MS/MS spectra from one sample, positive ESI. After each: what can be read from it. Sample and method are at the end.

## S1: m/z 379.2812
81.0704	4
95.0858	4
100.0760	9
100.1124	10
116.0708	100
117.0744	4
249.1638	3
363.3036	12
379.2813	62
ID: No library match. No formula scored well. Low-mass fragments fit 116.0708 C5H10NO2+, 100.1124 C6H14N+. Retention 5.7 min.

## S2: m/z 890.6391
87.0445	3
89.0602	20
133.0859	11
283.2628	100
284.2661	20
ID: [M+NH4]+ of C44H88O16; probably CCCCCCCCCCCCCCCC(=O)OCCOCCOCCOCCOCCOCCOCCOCCOCCOCCOCCOCCOCCOCCO or a near isomer. Confidence 0.73. Retention 5.7 min.
Annotated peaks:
  283.2628 = C18H35O2+
  89.0602 = C4H9O2+
Ranked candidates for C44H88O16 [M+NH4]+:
  CCCCCCCCCCCCCCCC(=O)OCCOCCOCCOCCOCCOCCOCCOCCOCCOCCOCCOCCOCCOCCO, p=0.73
  not listed, p=0.27

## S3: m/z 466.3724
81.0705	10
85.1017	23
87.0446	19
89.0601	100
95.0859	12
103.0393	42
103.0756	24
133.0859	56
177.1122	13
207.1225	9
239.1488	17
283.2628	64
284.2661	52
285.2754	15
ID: Tentative composition C24H52NO7+. Confidence 0.52. Retention 5.7 min.
Annotated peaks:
  239.1488 = C10H23O6+
  207.1225 = C9H19O5+
  103.0756 = C5H11O2+
  103.0393 = C4H7O3+
  95.0859 = C7H11+
  87.0446 = C4H7O2+
  85.1017 = C6H13+
  81.0705 = C6H9+
Ranked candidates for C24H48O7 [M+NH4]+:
  CCCCCCCCCCCCCCOCCOCCOCCOCCOCC(=O)O, p=0.31
  not listed, p=0.69

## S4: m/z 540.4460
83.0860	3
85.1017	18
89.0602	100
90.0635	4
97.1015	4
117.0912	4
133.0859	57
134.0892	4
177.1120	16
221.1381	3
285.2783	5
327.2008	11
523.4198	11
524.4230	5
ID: Tentatively CCCCCCCCCCCCCCOCCOCCOCCOCCOCCOCCOCCO or a related isomer (C28H58O8, [M+NH4]+). Likely class: Organooxygen compounds. Confidence 0.53. Retention 5.7 min.
Annotated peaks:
  523.4198 = C28H59O8+ (NH3 lost)
  327.2008 = C14H31O8+
  285.2783 = C18H37O2+
  117.0912 = C6H13O2+
  85.1017 = C6H13+
Ranked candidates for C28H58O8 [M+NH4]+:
  CCCCCCCCCCCCCCOCCOCCOCCOCCOCCOCCOCCO, p=0.53
  not listed, p=0.47

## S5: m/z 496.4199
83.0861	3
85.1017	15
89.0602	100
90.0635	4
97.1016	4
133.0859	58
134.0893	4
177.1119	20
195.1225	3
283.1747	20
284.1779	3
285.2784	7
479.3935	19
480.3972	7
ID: Likely formula C26H54O7 ([M+NH4]+, ion C26H58NO7+). Confidence 0.88. Retention 5.7 min.
Annotated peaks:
  479.3935 = C26H55O7+ (NH3 lost)
  283.1747 = C12H27O7+
  97.1016 = C7H13+
  85.1017 = C6H13+
Ranked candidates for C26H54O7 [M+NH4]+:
  3,6,9,12,15,18-Hexaoxadotriacontan-1-ol, CCCCCCCCCCCCCCOCCOCCOCCOCCOCCOCCO, p=0.30
  CCCCCCCCCCCCC(C)OCCOCCOCCOCCOCCOCCO (in silico), p=0.07
  not listed, p=0.63

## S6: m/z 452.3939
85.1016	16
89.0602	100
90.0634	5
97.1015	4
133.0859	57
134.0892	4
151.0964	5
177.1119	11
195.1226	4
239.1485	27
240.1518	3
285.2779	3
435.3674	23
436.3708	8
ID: Tentatively CCCCCCCCCCCCCCOCCOCCOCCOCCOCCO or a related isomer (C24H50O6, [M+NH4]+). Likely class: Organooxygen compounds. Confidence 0.55. Retention 5.7 min.
Annotated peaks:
  435.3674 = C24H51O6+ (NH3 lost)
  239.1485 = C10H23O6+
  151.0964 = C6H15O4+
  85.1016 = C6H13+
Ranked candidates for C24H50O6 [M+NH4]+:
  CCCCCCCCCCCCCCOCCOCCOCCOCCOCCO, p=0.55
  not listed, p=0.45

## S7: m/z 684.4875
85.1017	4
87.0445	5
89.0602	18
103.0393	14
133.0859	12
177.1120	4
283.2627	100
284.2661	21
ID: [M+NH4]+ of C34H66O12; probably CCCCCCCCCCCCCCCC(=O)OCCOCCOCCOCCOCCOCCOCCOCCOCC(=O)O or a near isomer. Likely class: Carboxylic acids and derivatives. Confidence 0.71. Retention 5.7 min.
Annotated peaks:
  283.2627 = C18H35O2+
  103.0393 = C4H7O3+
  89.0602 = C4H9O2+
  87.0445 = C4H7O2+
Ranked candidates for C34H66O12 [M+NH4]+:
  CCCCCCCCCCCCCCCC(=O)OCCOCCOCCOCCOCCOCCOCCOCCOCC(=O)O, p=0.71
  not listed, p=0.29

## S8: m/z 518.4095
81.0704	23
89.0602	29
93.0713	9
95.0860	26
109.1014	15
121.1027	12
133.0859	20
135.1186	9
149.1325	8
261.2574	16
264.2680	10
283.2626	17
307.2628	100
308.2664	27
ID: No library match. No formula scored well. Low-mass fragments fit 149.1325 C11H17+, 109.1014 C8H13+, 95.0860 C7H11+, 89.0602 C4H9O2+, 81.0704 C6H9+. Retention 5.7 min.

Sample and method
Organism: Homo sapiens
MS platform: Q Exactive
Preparation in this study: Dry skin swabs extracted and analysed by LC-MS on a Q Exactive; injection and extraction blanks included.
Clinical group: post rupture
Material: skin swab, left hip (dry swab)
Time: 10 days since placement
Study: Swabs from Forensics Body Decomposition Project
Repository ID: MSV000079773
